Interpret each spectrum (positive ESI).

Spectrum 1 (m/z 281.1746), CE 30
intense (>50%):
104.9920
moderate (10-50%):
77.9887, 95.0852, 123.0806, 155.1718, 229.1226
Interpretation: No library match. Formula: undetermined. By mass alone: 123.0806 C8H11O+, 95.0852 C7H11+. The spectrum may be mixed. RT = 0.5 min

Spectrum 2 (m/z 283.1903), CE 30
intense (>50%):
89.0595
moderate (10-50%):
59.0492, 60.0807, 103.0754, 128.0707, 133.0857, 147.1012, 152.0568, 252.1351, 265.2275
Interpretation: Tentative composition C16H27O4+. This scan alone may not settle the call. The spectrum may be mixed. RT = 0.7 min.
Peaks:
  147.1012: C7H15O3+
  103.0754: C5H11O2+
  59.0492: C3H7O+

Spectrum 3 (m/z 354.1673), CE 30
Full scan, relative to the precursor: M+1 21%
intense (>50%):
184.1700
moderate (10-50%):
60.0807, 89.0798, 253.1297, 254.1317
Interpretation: [M+K]+ of C16H29NO5; a weak lead is COC(=O)CCC(=O)OCCN1C(C)(C)CC(O)CC1(C)C or something close to it. Another ion of the same compound would help confirm this. RT = 0.8 min.
Peaks:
  184.1700: C11H22NO+
  60.0807: C3H10N+

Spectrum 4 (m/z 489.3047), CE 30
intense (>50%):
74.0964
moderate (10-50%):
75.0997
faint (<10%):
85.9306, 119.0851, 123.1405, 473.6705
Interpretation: Tentative composition C28H42NO6+. The selected precursor is its M+1 isotope peak. RT = 0.9 min

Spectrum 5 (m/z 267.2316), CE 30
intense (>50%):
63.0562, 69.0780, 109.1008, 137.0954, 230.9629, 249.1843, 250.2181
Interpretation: Tentative composition C17H31O2+. Much of the strong signal is not assigned to this ion. RT = 1.2 min

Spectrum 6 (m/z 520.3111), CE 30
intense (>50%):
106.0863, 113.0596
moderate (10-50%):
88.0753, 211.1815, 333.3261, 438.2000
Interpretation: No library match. Formula: undetermined. By mass alone: 113.0596 C6H9O2+, 106.0863 C4H12NO2+, 88.0753 C4H10NO+. RT = 1.2 min

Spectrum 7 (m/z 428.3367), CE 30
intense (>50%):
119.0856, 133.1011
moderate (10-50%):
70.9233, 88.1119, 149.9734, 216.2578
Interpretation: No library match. Candidate ion formulas, none certain: C24H46NO5+ 0.88. Assuming C24H46NO5+: peaks explained: 133.1011 C10H13+, 119.0856 C9H11+, 88.1119 C5H14N+. The spectrum may be mixed. RT = 1.4 min

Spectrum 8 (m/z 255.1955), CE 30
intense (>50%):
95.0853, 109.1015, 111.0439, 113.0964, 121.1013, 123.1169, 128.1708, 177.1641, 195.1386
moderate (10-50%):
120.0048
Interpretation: [M+H]+ of C15H26O3, probably 6-Acetoxydihydrotheaspirane, CC(=O)OC1(C)CCCC(C)(C)C12CCC(C)O2. Class: Tetrahydrofurans. The spectrum may be mixed. RT = 1.8 min.
Candidates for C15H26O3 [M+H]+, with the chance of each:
  6-Acetoxydihydrotheaspirane, CC(=O)OC1(C)CCCC(C)(C)C12CCC(C)O2: 81%
  not listed: 19%
Peaks:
  195.1386: C12H19O2+ (loss of C3H8O)
  177.1641: C13H21+ (loss of C2H6O3)
  123.1169: C9H15+
  121.1013: C9H13+
  113.0964: C7H13O+
  111.0439: C6H7O2+
  109.1015: C8H13+
  95.0853: C7H11+

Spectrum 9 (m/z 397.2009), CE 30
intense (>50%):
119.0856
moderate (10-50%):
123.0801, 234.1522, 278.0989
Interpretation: Tentative composition C24H29O5+. The spectrum may be mixed. RT = 1.8 min.
Peaks:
  123.0801: C8H11O+
  119.0856: C9H11+

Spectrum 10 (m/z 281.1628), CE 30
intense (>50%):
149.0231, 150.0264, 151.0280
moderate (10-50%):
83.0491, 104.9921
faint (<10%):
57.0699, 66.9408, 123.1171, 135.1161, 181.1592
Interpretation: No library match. Formula: undetermined. By mass alone: 135.1161 C10H15+, 83.0491 C5H7O+, 57.0699 C4H9+. RT = 2.2 min

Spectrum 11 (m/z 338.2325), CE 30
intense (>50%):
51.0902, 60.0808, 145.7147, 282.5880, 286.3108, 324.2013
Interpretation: Tentative composition C19H32NO4+. Much of the strong signal is not assigned to this ion. The spectrum may be mixed. RT = 2.3 min

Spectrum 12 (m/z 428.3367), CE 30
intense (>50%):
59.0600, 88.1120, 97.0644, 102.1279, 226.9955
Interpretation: Tentative composition C24H46NO5+. This scan alone may not settle the call. The spectrum may be mixed. RT = 2.3 min.
Peaks:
  102.1279: C6H16N+
  97.0644: C6H9O+
  88.1120: C5H14N+

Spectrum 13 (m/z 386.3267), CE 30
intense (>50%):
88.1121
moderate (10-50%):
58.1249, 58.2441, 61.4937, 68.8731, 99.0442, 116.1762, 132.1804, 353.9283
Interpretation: Ion formula C22H44NO4+; adduct and structure open. This scan alone may not settle the call. Much of the strong signal is not assigned to this ion. The spectrum may be mixed. RT = 2.4 min

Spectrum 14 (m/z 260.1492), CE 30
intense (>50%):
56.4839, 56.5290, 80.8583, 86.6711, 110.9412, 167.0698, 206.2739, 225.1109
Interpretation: Ion formula C12H22NO5+; adduct and structure open. Much of the strong signal is not assigned to this ion. RT = 2.5 min

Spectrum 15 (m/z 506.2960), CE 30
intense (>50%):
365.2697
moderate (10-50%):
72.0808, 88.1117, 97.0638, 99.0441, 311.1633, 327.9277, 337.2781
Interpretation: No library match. Formula: undetermined. By mass alone: 99.0441 C5H7O2+, 88.1117 C5H14N+, 72.0808 C4H10N+. The spectrum may be mixed. RT = 2.6 min

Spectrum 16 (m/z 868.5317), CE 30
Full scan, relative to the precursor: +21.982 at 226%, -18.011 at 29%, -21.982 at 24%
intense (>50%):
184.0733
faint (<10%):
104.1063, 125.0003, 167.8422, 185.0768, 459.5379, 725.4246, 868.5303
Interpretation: Tentative composition C46H79NO12P+. RT = 2.9 min.
Peaks:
  868.5303: C46H79NO12P+ (precursor)
  184.0733: C5H15NO4P+

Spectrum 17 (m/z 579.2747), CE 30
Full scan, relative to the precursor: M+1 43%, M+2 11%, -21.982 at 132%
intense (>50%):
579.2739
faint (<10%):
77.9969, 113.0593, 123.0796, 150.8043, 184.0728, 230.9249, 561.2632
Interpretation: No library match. Formula: undetermined. Losses from the precursor: H2O to 561.2632. By mass alone: 113.0593 C6H9O2+. RT = 3.0 min

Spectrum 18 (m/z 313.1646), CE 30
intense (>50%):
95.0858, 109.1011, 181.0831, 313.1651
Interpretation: Tentative composition C16H25O6+. Another ion of the same compound would help confirm this. The spectrum may be mixed. RT = 3.3 min.
Peaks:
  313.1651: C16H25O6+ (precursor)
  109.1011: C8H13+
  95.0858: C7H11+

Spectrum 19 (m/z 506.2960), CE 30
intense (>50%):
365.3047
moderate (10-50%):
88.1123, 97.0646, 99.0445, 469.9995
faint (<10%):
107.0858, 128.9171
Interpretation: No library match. Candidate ion formulas, none certain: C24H44NO10+ 0.73. Assuming C24H44NO10+: main product ions: 365.3047 C23H41O3+, 107.0858 C8H11+, 99.0445 C5H7O2+, 97.0646 C6H9O+. The spectrum may be mixed. RT = 3.5 min

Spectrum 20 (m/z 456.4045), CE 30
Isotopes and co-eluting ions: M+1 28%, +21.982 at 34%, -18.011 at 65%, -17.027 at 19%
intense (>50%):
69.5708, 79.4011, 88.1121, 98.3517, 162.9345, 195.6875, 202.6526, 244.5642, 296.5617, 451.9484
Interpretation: Tentative composition C27H54NO4+. Much of the strong signal is not assigned to this ion. RT = 3.7 min

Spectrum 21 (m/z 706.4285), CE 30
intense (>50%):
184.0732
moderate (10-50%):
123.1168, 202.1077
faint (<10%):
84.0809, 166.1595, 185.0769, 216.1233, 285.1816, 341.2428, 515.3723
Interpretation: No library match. Formula: undetermined. By mass alone: 123.1168 C9H15+, 84.0809 C5H10N+. The spectrum may be mixed. RT = 3.8 min

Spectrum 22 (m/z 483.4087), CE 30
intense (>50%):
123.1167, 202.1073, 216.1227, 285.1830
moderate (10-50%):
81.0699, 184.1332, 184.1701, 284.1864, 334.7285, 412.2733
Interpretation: Ion formula C25H56NO7+; adduct and structure open. Class: Organooxygen compounds. The selected precursor is its M+1 isotope peak. The spectrum may be mixed. RT = 3.8 min

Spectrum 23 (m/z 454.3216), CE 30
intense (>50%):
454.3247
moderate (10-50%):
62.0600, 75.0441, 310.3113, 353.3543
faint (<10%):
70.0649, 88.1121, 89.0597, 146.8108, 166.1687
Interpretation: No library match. Formula: undetermined. By mass alone: 89.0597 C4H9O2+, 88.1121 C5H14N+, 75.0441 C3H7O2+, 70.0649 C4H8N+, 62.0600 C2H8NO+. Often a marker: 89.0597 (polyethylene glycol unit), 70.0649 (proline immonium); isomers are possible. The spectrum may be mixed. RT = 4.1 min

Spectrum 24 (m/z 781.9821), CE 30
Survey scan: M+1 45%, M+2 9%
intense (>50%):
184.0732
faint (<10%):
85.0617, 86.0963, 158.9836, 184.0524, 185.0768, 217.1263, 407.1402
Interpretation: Reads as multiply charged ion. Another ion of the same compound would help confirm this. RT = 4.2 min

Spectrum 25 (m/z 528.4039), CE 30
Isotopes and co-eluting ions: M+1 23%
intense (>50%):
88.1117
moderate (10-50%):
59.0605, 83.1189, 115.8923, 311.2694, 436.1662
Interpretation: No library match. Formula: undetermined. By mass alone: 88.1117 C5H14N+, 59.0605 C2H7N2+. RT = 4.7 min

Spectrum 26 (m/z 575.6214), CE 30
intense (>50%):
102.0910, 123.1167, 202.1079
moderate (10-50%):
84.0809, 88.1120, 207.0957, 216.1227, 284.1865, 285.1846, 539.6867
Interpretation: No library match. Formula: undetermined. By mass alone: 123.1167 C9H15+, 102.0910 C5H12NO+, 88.1120 C5H14N+, 84.0809 C5H10N+. Often a marker: 84.0809 (lysine or pipecolate immonium); isomers are possible. The spectrum may be mixed. RT = 5.1 min

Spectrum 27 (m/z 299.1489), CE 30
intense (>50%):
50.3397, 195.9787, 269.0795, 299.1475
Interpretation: Tentative composition C15H23O6+. Another ion of the same compound would help confirm this. Much of the strong signal is not assigned to this ion. The spectrum may be mixed. RT = 5.2 min

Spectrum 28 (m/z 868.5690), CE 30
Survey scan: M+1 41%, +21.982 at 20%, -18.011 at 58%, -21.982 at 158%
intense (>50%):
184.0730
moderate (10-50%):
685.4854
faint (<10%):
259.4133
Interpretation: Tentative composition C45H84NNaO11P+. Another ion of the same compound would help confirm this. RT = 5.6 min

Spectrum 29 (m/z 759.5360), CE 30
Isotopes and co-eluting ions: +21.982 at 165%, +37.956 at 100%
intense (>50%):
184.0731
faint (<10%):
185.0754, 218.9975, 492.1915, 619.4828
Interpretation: Tentative composition C41H77NO9P+. RT = 5.8 min

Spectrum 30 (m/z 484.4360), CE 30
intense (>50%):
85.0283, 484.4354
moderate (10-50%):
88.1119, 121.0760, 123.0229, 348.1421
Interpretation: Tentative composition C29H58NO4+. The spectrum may be mixed. RT = 6.0 min.
Peaks:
  484.4354: C29H58NO4+ (precursor)
  88.1119: C5H14N+
  85.0283: C4H5O2+

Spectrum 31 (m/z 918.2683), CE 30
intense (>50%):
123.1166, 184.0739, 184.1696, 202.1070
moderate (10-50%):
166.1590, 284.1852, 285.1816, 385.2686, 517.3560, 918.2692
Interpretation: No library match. Formula: undetermined. By mass alone: 166.1590 C11H20N+, 123.1166 C9H15+. The spectrum may be mixed. RT = 6.1 min

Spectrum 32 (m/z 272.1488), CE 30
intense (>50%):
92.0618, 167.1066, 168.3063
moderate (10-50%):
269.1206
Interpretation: Likely formula C13H18O5 ([M+NH4]+, ion C13H22NO5+). This scan alone may not settle the call. RT = 6.6 min.
Peaks:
  167.1066: C10H15O2+
  92.0618: C7H8+•

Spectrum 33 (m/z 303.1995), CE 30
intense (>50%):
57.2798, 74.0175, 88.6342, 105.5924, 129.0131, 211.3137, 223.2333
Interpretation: Tentative composition C15H28NO5+. The selected precursor is its M+1 isotope peak. RT = 6.6 min

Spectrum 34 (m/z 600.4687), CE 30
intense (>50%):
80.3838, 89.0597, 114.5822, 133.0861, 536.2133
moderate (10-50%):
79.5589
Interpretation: [M+NH4]+ of C30H62O10; a weak lead is Polidocanol, CCCCCCCCCCCCOCCOCCOCCOCCOCCOCCOCCOCCOCCO or something close to it. Much of the strong signal is not assigned to this ion. RT = 6.7 min

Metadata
MS platform: Thermo Orbitrap ID-X Tribrid
Study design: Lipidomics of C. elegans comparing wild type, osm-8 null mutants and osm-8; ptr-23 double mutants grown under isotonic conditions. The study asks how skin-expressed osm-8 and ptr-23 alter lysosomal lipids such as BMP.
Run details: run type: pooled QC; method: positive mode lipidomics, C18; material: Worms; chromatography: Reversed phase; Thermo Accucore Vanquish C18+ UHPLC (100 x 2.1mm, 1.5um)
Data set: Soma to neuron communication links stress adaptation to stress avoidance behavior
